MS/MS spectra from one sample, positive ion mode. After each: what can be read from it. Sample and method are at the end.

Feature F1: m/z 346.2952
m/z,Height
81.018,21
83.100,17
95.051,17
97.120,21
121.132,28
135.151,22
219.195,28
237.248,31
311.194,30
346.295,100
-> No confident formula. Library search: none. RT 16.4 min.

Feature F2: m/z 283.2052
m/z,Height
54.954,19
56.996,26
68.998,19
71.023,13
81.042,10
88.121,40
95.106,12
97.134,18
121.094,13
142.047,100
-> No confident formula. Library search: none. RT 16.5 min.

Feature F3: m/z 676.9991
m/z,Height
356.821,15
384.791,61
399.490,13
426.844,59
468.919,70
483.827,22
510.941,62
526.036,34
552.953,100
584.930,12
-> Reads as inorganic or metal-containing ion. RT 16.4 min.

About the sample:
Species: Homo sapiens
Mass spectrometer: Orbitrap Eclipse
Material: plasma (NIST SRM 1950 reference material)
Method: MS/MS in quadrupole linear ion trap
Dataset: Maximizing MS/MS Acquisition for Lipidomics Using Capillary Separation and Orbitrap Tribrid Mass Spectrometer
